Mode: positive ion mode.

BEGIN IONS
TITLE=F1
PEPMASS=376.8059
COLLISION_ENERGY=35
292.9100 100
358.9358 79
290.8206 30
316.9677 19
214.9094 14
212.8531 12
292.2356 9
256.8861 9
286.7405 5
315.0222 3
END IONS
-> Likely inorganic or metal-containing ion. Confidence 0.65. RT = 671 s

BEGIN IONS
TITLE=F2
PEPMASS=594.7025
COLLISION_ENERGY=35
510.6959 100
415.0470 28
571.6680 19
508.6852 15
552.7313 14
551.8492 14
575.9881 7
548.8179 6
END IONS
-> Likely inorganic or metal-containing ion. Confidence 0.65. RT = 677 s

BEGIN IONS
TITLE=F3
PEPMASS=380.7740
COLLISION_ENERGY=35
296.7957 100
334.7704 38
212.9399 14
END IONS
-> Likely inorganic or metal-containing ion. Confidence 0.65. RT = 678 s

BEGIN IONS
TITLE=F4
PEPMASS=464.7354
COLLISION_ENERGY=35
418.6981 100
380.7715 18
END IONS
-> Likely inorganic or metal-containing ion. Confidence 0.80. RT = 678 s

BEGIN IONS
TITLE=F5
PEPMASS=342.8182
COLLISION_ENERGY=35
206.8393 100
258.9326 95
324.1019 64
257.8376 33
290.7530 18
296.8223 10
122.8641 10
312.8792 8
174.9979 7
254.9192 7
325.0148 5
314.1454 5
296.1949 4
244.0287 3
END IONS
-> Likely inorganic or metal-containing ion. Confidence 0.65. RT = 680 s

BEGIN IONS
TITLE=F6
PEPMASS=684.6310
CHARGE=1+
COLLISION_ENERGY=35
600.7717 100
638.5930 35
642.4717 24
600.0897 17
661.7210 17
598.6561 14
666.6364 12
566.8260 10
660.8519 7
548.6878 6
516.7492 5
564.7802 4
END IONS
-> Likely inorganic or metal-containing ion. Confidence 0.65. RT = 681 s

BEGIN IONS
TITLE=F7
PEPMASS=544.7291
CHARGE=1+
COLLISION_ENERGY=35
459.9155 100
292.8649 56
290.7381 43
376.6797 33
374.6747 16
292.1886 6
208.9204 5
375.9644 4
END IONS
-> Likely inorganic or metal-containing ion. Confidence 0.65. RT = 686 s

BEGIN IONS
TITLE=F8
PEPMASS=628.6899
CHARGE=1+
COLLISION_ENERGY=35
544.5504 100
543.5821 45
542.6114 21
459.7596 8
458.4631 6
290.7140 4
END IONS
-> Likely inorganic or metal-containing ion. Confidence 0.65. RT = 687 s

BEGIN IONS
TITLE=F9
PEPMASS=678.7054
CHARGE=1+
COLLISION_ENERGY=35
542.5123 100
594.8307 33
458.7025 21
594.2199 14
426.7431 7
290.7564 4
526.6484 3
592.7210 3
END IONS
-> Likely inorganic or metal-containing ion. Confidence 0.65. RT = 691 s

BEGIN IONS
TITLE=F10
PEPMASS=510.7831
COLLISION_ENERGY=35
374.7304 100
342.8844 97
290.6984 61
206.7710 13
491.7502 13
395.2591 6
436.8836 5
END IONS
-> Likely inorganic or metal-containing ion. Confidence 0.65. RT = 692 s

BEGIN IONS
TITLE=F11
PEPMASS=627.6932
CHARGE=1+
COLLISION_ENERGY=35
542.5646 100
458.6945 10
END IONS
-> Likely inorganic or metal-containing ion. Confidence 0.65. The spectrum may be mixed. RT = 695 s

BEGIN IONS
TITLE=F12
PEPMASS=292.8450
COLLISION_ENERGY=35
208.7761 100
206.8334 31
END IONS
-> Likely inorganic or metal-containing ion. Confidence 0.80. RT = 697 s

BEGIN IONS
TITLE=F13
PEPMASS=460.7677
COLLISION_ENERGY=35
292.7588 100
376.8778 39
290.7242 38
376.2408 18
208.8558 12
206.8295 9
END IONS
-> Likely inorganic or metal-containing ion. Confidence 0.65. RT = 701 s

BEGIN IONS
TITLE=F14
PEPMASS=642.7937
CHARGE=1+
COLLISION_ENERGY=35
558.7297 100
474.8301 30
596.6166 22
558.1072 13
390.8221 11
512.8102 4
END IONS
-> Likely inorganic or metal-containing ion. Confidence 0.65. RT = 702 s

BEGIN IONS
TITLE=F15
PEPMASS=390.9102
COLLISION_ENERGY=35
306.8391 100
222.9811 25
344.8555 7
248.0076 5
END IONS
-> Likely inorganic or metal-containing ion. Confidence 0.65. RT = 703 s

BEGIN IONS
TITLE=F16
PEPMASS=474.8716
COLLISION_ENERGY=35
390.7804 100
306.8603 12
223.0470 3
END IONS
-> Likely inorganic or metal-containing ion. Confidence 0.65. RT = 703 s

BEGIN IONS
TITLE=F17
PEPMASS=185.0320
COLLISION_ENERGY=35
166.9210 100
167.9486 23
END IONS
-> Likely inorganic or metal-containing ion. Confidence 0.65. The spectrum may be mixed. RT = 707 s

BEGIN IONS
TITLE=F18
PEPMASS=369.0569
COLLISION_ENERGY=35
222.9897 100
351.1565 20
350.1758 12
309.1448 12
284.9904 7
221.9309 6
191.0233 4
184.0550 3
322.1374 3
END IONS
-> Candidate ion formulas, none certain: C11H15N4NaO7P+, score 0.16. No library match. RT = 707 s

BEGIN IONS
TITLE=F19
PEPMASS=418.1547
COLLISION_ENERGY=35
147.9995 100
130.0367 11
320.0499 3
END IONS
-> Candidate ion formulas, none certain: C17H29N3O5PS+, score 0.16. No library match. RT = 718 s

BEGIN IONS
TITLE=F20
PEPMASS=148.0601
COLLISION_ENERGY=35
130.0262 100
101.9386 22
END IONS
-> Tentative composition C5H10NO4+. Confidence 0.89. RT = 719 s

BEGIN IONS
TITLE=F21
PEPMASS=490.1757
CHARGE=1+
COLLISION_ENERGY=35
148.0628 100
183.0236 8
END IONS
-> No formula scored well. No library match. RT = 721 s

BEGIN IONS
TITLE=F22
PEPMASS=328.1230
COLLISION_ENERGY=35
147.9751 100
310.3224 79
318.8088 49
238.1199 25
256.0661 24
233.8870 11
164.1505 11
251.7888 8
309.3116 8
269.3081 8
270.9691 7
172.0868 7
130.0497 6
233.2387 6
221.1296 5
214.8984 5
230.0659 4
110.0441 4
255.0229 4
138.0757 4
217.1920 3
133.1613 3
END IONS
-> Fragments with one fitting formula: 172.0868 C10H10N3+, 130.0497 C5H8NO3+. No formula scored well. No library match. RT = 725 s

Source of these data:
Listed for the study as a whole: Petroselinum crispum, blank sample
Acquired on: LTQ-FT (Thermo Fisher Scientific)
Run details: treatment: cultivation shelf grown; cultivar: Paramount; organism: Petroselinum crispum; tissue: shoot
Dataset: LC-MS analysis of parsley
Accession: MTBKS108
